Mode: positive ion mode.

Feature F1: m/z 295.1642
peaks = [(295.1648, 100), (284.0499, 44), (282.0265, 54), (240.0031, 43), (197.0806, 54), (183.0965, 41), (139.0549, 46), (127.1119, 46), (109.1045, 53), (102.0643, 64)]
Formula: undetermined. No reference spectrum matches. tR 3.0 min.

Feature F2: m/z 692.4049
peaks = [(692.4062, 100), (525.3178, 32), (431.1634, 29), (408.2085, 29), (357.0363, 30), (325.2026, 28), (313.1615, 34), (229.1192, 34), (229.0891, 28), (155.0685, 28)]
Composition C30H62NO16+; not identified further. A better scan would help confirm this. tR 3.0 min.

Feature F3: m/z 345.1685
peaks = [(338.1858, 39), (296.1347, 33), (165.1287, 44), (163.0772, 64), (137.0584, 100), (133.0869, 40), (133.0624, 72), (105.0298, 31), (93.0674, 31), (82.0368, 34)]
Ion formula probably C20H25O5+. A better scan would help confirm this. Some main peaks are unassigned, so the spectrum may be mixed. tR 3.1 min.

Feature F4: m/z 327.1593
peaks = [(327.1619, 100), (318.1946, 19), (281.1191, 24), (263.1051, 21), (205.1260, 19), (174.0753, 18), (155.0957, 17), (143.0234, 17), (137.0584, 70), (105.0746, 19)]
Composition C20H23O4+; not identified further. Some main peaks are unassigned, so the spectrum may be mixed. tR 3.1 min.

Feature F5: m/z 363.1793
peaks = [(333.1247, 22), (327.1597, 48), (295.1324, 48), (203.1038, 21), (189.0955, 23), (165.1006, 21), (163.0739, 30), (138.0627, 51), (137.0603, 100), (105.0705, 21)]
Likely formula C20H26O6 ([M+H]+, ion C20H27O6+). Some main peaks are unassigned, so the spectrum may be mixed. tR 3.1 min.

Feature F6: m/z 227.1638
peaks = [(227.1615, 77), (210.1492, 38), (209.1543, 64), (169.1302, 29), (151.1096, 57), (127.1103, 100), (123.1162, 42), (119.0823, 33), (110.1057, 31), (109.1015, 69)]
Neutral losses: H2O to 209.1543. Tentative formulas, best first: C13H23O3+ 0.82. If C13H23O3+: fragment formulas: 209.1543 C13H21O2+, 127.1103 C8H15O+, 123.1162 C9H15+, 109.1015 C8H13+. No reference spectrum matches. tR 3.1 min.

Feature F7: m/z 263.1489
peaks = [(246.1416, 18), (245.1387, 100, "C12H21O5+ loss of H2O"), (228.1309, 11), (227.1272, 82, "C12H19O4+ loss of 2 H2O"), (189.1127, 38, "C9H17O4+ loss of C3H6O2"), (171.1017, 20, "C9H15O3+ loss of C3H8O3"), (153.0896, 11, "C9H13O2+"), (125.0953, 26, "C8H13O+"), (107.0854, 15, "C8H11+"), (97.0998, 15, "C7H13+")]
Tentatively the lipid MG 9:1;O2 (C12H22O6, [M+H]+). tR 3.1 min.

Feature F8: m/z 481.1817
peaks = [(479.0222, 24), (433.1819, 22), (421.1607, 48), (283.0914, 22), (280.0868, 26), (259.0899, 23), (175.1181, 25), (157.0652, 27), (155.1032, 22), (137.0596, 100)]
Neutral losses: C2H4O2 to 421.1607. Formula: undetermined. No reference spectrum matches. tR 3.1 min.

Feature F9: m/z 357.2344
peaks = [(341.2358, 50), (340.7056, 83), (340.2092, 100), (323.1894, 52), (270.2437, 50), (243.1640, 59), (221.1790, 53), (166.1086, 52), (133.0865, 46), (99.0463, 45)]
Neutral losses: NH3 to 340.2092. Formula: undetermined. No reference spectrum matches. tR 3.2 min.

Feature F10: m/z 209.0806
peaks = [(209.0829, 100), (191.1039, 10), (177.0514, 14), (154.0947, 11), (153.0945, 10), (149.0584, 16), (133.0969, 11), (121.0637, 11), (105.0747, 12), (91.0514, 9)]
Neutral losses: C2H4O2 to 149.0584. Formula: undetermined. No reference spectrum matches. tR 3.2 min.

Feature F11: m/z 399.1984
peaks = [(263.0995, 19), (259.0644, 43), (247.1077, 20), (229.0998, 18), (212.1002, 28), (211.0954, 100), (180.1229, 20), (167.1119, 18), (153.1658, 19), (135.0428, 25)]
Composition C18H32NaO8+; not identified further. Another ion of the same compound would help confirm this. Some main peaks are unassigned, so the spectrum may be mixed. tR 3.2 min.

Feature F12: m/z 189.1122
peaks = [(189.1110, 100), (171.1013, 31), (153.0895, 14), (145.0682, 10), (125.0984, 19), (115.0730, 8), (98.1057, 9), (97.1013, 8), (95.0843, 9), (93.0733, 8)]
Likely formula C9H16O4 ([M+H]+, ion C9H17O4+). tR 3.2 min.

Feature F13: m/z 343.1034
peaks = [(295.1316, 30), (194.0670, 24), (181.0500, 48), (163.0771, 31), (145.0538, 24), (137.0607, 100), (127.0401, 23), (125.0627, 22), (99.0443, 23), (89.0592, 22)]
Ion formula probably C15H19O9+. May be an in-source fragment. Some main peaks are unassigned, so the spectrum may be mixed. tR 3.4 min.

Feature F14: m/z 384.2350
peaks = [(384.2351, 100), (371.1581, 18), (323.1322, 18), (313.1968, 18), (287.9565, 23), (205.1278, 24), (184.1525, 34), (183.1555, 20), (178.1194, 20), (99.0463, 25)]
Composition C18H35NNaO6+; not identified further. Another ion of the same compound would help confirm this. Some main peaks are unassigned, so the spectrum may be mixed. tR 3.4 min.

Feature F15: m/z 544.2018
peaks = [(344.1082, 7), (343.1013, 22, "C15H19O9+"), (337.1119, 7, "C13H21O10+"), (312.9927, 5), (199.0601, 23, "C9H11O5+"), (185.0807, 30, "C9H13O4+"), (182.0544, 18), (181.0502, 100, "C9H9O4+"), (165.0521, 5), (153.0539, 7, "C8H9O3+")]
Likely formula C24H30O13 ([M+NH4]+, ion C24H34NO13+). tR 3.4 min.
Ranked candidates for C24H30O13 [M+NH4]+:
- COc1cc(C(=O)OCC2OC(Oc3cc(OC)c(OC)c(OC)c3)C(O)C(O)C2O)cc(OC)c1O 20%
- not listed 80%

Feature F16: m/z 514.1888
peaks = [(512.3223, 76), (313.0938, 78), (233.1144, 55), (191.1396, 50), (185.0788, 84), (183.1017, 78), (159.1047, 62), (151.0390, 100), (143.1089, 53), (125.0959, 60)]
Ion formula probably C23H32NO12+. A better scan would help confirm this. Some main peaks are unassigned, so the spectrum may be mixed. tR 3.4 min.

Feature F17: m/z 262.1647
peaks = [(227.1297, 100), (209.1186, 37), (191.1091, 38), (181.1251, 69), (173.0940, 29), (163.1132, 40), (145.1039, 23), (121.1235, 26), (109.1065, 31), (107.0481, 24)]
Ion formula probably C12H24NO5+. Some main peaks are unassigned, so the spectrum may be mixed. tR 3.5 min.

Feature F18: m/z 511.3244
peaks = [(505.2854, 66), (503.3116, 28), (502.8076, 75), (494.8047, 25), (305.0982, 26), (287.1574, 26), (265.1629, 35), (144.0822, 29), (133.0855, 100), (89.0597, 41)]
Small ions: 89.0597 C4H9O2+. Formula: undetermined. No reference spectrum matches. tR 3.5 min.

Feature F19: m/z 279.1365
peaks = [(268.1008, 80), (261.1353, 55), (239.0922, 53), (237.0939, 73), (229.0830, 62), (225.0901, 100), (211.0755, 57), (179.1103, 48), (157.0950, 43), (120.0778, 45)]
Ion formula probably C19H19O2+. May be an in-source fragment. Some main peaks are unassigned, so the spectrum may be mixed. tR 3.6 min.

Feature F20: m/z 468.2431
peaks = [(451.2216, 35), (434.2046, 39, "C19H32NO10+ loss of CH6O"), (345.1504, 35), (217.1065, 100, "C10H17O5+"), (199.0947, 44, "C10H15O4+"), (197.1196, 48), (173.0813, 60, "C8H13O4+"), (155.0692, 49, "C8H11O3+"), (140.0670, 44), (133.0853, 47, "C6H13O3+")]
Composition C20H38NO11+; not identified further. Likely class: Carboxylic acids and derivatives. A better scan would help confirm this. tR 3.6 min.

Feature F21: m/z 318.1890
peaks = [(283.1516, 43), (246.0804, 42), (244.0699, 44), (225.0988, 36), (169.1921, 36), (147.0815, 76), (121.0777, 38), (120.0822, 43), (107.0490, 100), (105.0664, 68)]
Neutral losses: H2O + NH3 to 283.1516. Formula: undetermined. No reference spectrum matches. tR 3.6 min.

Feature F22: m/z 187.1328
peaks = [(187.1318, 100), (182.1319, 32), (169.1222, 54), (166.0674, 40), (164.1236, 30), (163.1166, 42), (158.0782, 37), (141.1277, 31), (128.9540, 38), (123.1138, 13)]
Ion formula probably C10H19O3+. Some main peaks are unassigned, so the spectrum may be mixed. tR 3.7 min.

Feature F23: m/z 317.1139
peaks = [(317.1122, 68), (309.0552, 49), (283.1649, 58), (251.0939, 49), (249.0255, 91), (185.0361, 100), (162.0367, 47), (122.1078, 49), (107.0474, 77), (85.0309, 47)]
Ion formula probably C15H22ClO5+. The call may need more than this one scan. Some main peaks are unassigned, so the spectrum may be mixed. tR 3.7 min.

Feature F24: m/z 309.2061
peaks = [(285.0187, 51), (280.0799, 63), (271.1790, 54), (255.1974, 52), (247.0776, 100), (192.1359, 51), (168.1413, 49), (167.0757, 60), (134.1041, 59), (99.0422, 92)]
Formula: undetermined. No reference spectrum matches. tR 3.7 min.

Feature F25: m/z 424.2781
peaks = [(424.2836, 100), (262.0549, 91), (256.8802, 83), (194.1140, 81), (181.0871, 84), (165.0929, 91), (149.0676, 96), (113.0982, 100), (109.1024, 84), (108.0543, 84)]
Small ions: 109.1024 C8H13+. Formula: undetermined. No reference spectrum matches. tR 3.8 min.

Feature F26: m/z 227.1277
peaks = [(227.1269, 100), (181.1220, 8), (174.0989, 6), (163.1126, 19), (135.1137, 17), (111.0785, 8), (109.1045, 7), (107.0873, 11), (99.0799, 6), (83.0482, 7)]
Ion formula probably C12H19O4+. tR 3.8 min.

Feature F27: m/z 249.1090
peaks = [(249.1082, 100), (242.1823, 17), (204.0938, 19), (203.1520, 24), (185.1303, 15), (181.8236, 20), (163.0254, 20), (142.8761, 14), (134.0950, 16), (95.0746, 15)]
Ion formula probably C12H18NaO4+. Another ion of the same compound would help confirm this. tR 3.8 min.

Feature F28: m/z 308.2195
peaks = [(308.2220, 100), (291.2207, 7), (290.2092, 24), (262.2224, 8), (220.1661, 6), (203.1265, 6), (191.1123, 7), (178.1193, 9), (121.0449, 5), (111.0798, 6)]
Ion formula probably C18H30NO3+. A better scan would help confirm this. tR 3.8 min.

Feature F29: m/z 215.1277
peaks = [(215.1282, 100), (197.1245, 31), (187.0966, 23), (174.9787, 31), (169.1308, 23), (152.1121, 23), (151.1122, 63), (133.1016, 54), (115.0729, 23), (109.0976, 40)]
Ion formula probably C11H19O4+. Some main peaks are unassigned, so the spectrum may be mixed. tR 3.9 min.

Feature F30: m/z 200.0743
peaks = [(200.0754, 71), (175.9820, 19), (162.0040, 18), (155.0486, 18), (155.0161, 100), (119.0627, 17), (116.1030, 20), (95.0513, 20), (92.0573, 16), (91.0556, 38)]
Composition C9H14NO2S+; not identified further. tR 4.0 min.

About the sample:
Organism or sample type: Homo sapiens
MS platform: maXis
Study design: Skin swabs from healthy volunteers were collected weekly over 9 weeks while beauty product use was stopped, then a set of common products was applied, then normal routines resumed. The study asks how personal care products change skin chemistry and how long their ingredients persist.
Method: C18 positive ESI, maXis Q-TOF
Material: skin swab, Face
Time: week 8.5
Clinical group: healthy
Treatment: personal products resumed
Study: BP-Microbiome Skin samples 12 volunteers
